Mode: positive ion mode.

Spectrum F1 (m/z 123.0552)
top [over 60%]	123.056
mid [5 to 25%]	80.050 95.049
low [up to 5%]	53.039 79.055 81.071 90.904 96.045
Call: [M+H]+ of C6H6N2O; best candidate, uncertain: Nicotinamide, NC(=O)c1cccnc1. Class: Pyridines and derivatives. tR 29.0 min. Energy setting: 30.
Fragment ions: 53.039 C4H5+ loss of C2H2N2O | 80.050 C5H6N+ loss of HNCO | 96.045 C5H6NO+ loss of HCN | 123.056 precursor
Ranked candidates for C6H6N2O [M+H]+: Nicotinamide, NC(=O)c1cccnc1 (0.56) | Isonicotinamide, NC(=O)c1ccncc1 (0.05) | not listed (0.39)

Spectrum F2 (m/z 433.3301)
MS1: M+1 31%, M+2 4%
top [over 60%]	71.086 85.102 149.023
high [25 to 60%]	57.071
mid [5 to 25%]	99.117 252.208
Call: Likely formula C27H44O4 ([M+H]+, ion C27H45O4+). Class: Benzene and substituted derivatives. tR 29.0 min. Energy setting: 30.
Fragment ions: 57.071 C4H9+ | 71.086 C5H11+ | 85.102 C6H13+ | 99.117 C7H15+ | 149.023 C8H5O3+
Ranked candidates for C27H44O4 [M+H]+: CC(C)CCCCCCCOC(=O)c1ccccc1C(=O)OCCCCCCC(C)C (0.14) | 2-O-decyl 1-O-nonyl benzene-1,2-dicarboxylate, CCCCCCCCCCOC(=O)c1ccccc1C(=O)OCCCCCCCCC (0.09) | not listed (0.77)

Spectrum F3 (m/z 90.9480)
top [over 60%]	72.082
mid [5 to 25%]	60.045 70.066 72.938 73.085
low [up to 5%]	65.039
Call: Precursor loses H2O to 72.938. Formula: undetermined. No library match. tR 29.0 min. Energy setting: 30.

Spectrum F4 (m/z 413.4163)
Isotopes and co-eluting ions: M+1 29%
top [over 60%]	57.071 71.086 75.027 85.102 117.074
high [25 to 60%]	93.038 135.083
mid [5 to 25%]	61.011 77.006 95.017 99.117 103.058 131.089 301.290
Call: Fragments with one fitting formula: 99.117 C7H15+, 85.102 C6H13+, 71.086 C5H11+. Formula: undetermined. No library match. tR 29.0 min. Energy setting: 30.

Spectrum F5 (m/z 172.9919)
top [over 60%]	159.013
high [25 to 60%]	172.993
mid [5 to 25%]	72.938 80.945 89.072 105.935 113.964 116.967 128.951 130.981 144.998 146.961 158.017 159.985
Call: Reads as inorganic or metal-containing ion. tR 29.0 min. Energy setting: 30.

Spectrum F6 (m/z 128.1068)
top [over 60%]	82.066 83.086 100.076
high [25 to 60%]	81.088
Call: Likely formula C7H13NO ([M+H]+, ion C7H14NO+). tR 29.0 min. Energy setting: 30.
Fragment ions: 82.066 C5H8N+ loss of C2H6O | 83.086 C6H11+ loss of CH3NO | 100.076 C5H10NO+ loss of C2H4
Ranked candidates for C7H13NO [M+H]+: N-Cyclohexylformamide, O=CNC1CCCCC1 (0.30) | Cyclohexanecarboxamide, NC(=O)C1CCCCC1 (0.08) | not listed (0.62)

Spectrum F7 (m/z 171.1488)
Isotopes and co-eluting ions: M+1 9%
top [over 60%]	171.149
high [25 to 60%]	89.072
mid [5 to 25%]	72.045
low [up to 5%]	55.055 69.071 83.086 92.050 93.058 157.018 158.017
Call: [M+H]+ of C9H18N2O; best candidate, uncertain: 3-Cyclohexyl-1,1-dimethylurea, CN(C)C(=O)NC1CCCCC1. tR 29.0 min. Energy setting: 30.
Fragment ions: 72.045 C3H6NO+ loss of C6H13N | 83.086 C6H11+ loss of C3H8N2O | 89.072 C3H9N2O+ loss of C6H10 | 171.149 precursor
Ranked candidates for C9H18N2O [M+H]+: 3-Cyclohexyl-1,1-dimethylurea, CN(C)C(=O)NC1CCCCC1 (0.65) | not listed (0.35)

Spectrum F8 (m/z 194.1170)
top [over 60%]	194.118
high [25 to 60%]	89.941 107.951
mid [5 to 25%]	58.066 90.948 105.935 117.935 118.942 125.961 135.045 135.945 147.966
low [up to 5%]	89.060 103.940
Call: Tentative composition C11H16NO2+. The spectrum may be mixed. tR 29.1 min. Energy setting: 30.

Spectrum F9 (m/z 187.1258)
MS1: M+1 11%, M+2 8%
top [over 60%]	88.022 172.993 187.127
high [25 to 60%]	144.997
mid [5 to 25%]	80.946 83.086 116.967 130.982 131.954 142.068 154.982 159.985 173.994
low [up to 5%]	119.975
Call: Likely formula C9H18N2S ([M+H]+, ion C9H19N2S+). Some main peaks are unassigned, so the spectrum may be mixed. tR 29.1 min. Energy setting: 30.

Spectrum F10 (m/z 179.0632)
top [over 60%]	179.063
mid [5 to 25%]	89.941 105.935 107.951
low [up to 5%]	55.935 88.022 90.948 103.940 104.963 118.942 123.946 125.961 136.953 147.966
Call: Reads as inorganic or metal-containing ion. tR 29.1 min. Energy setting: 30.

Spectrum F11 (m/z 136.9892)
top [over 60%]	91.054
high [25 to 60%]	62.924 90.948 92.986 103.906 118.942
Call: Reads as inorganic or metal-containing ion. tR 29.1 min. Energy setting: 30.

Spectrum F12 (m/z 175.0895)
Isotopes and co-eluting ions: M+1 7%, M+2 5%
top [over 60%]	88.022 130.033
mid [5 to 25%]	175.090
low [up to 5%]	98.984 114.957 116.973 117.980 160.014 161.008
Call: Likely formula C7H14N2OS ([M+H]+, ion C7H15N2OS+). tR 29.1 min. Energy setting: 30.
Fragment ions: 88.022 C3H6NS+ loss of C4H9NO | 130.033 C5H8NOS+ loss of C2H7N | 175.090 precursor
Ranked candidates for C7H14N2OS [M+H]+: N,N-dimethylmorpholine-4-carbothioamide, CN(C)C(=S)N1CCOCC1 (0.36) | not listed (0.64)

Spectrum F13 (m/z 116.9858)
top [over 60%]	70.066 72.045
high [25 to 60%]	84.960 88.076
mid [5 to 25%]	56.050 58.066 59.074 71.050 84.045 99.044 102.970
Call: Precursor loses CH4O to 84.960. Formula: undetermined. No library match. tR 29.1 min. Energy setting: 30.

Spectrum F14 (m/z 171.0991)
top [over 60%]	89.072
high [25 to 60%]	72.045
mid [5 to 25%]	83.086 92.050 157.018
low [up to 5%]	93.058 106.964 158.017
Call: Composition C12H12N+; not identified further. The selected precursor is its M+1 isotope peak. tR 29.1 min. Energy setting: 30.

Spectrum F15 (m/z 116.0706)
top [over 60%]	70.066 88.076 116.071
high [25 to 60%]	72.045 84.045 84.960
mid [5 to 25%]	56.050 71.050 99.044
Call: Likely formula C5H9NO2 ([M+H]+, ion C5H10NO2+). tR 29.1 min. Energy setting: 30.
Fragment ions: 56.050 C3H6N+ loss of C2H4O2 | 70.066 C4H8N+ loss of CH2O2 | 71.050 C4H7O+ loss of CH3NO | 72.045 C3H6NO+ loss of C2H4O | 84.045 C4H6NO+ loss of CH4O | 88.076 C4H10NO+ loss of CO | 99.044 C5H7O2+ loss of NH3 | 116.071 precursor

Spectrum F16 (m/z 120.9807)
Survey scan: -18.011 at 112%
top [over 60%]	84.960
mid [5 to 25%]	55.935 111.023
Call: Reads as inorganic or metal-containing ion. A better scan would help confirm this. tR 29.1 min. Energy setting: 30.

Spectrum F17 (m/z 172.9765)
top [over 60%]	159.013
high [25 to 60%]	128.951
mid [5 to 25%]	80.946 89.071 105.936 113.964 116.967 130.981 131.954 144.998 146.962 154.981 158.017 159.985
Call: Reads as inorganic or metal-containing ion. tR 29.1 min. Energy setting: 30.

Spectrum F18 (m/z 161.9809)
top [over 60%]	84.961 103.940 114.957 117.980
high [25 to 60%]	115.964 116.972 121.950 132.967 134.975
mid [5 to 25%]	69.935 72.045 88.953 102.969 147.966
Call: Reads as inorganic or metal-containing ion. tR 29.1 min. Energy setting: 30.

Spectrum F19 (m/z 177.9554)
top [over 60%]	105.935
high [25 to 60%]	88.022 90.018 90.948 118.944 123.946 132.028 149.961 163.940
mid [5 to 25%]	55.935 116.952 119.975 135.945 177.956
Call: Reads as inorganic or metal-containing ion. tR 29.1 min. Energy setting: 30.

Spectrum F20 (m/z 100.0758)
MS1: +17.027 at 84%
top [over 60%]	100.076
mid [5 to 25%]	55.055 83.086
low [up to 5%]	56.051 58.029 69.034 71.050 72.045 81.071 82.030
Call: Composition C5H10NO+; not identified further. Possibly formed in the source. tR 29.1 min. Energy setting: 30.
Fragment ions: 55.055 C4H7+ loss of CH3NO | 56.051 C3H6N+ loss of C2H4O | 58.029 C2H4NO+ loss of C3H6 | 69.034 C4H5O+ loss of CH5N | 71.050 C4H7O+ loss of CH3N | 72.045 C3H6NO+ loss of C2H4 | 100.076 precursor

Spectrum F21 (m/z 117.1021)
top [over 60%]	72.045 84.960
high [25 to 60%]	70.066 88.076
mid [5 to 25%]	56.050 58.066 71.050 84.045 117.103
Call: Likely formula C5H12N2O ([M+H]+, ion C5H13N2O+). The spectrum may be mixed. tR 29.1 min. Energy setting: 30.
Fragment ions: 56.050 C3H6N+ loss of C2H7NO | 58.066 C3H8N+ loss of C2H5NO | 70.066 C4H8N+ loss of CH5NO | 71.050 C4H7O+ loss of CH6N2 | 72.045 C3H6NO+ loss of C2H7N | 88.076 C4H10NO+ loss of CH3N | 117.103 precursor
Ranked candidates for C5H12N2O [M+H]+: Tetramethylurea, CN(C)C(=O)N(C)C (0.56) | not listed (0.44)

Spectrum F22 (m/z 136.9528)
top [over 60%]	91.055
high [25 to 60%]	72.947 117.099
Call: Probably not a sample metabolite as such: iron adduct ion, FeCH5O4+. A better scan would help confirm this. tR 29.1 min. Energy setting: 30.

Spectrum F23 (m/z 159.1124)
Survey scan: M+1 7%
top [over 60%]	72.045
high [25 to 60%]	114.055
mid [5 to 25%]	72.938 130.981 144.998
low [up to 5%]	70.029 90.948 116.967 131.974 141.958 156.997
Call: [M+H]+ of C7H14N2O2; a weak lead is N,N-dimethylmorpholine-4-carboxamide, CN(C)C(=O)N1CCOCC1 or something close to it. tR 29.1 min. Energy setting: 30.
Fragment ions: 72.045 C3H6NO+ loss of C4H9NO | 114.055 C5H8NO2+ loss of C2H7N
Ranked candidates for C7H14N2O2 [M+H]+: N,N-dimethylmorpholine-4-carboxamide, CN(C)C(=O)N1CCOCC1 (0.48) | not listed (0.52)

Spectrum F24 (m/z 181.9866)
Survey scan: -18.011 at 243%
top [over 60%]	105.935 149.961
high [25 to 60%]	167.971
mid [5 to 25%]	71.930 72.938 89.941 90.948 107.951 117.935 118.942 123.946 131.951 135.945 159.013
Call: Reads as inorganic or metal-containing ion. tR 29.1 min. Energy setting: 30.

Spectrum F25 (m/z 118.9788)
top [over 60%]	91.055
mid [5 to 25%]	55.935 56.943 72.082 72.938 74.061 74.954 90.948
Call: Reads as inorganic or metal-containing ion. A better scan would help confirm this. The spectrum may be mixed. tR 29.1 min. Energy setting: 30.

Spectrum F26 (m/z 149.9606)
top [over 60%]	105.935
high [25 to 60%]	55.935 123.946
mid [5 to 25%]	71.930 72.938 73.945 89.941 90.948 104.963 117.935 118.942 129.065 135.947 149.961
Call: Reads as inorganic or metal-containing ion. tR 29.1 min. Energy setting: 30.

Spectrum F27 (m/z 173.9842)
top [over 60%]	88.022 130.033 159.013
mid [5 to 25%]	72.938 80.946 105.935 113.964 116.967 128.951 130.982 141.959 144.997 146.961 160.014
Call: Reads as inorganic or metal-containing ion. The spectrum may be mixed. tR 29.1 min. Energy setting: 30.

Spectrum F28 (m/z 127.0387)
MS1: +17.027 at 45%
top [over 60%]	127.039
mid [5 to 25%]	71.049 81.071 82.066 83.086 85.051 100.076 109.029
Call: Tentative composition C6H7O3+. tR 29.1 min. Energy setting: 30.

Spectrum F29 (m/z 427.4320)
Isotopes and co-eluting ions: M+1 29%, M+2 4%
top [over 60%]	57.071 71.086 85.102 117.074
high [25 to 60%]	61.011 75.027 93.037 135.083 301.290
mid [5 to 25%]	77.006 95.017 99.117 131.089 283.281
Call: Fragments with one fitting formula: 99.117 C7H15+, 85.102 C6H13+, 71.086 C5H11+. Formula: undetermined. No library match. tR 29.1 min. Energy setting: 30.

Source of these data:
Sample origin: Homo sapiens
Mass spectrometer: Agilent 6545 QTOF
Sample metadata: material: breast cancer cells; strain: MDA-MB-231; genotype: control (empty vector); extract: 80% methanol; chromatography: Reversed phase; Agilent InfityLab Poroshell 120 SB-C18 (100 x 2.1mm, 2.7um)
Dataset: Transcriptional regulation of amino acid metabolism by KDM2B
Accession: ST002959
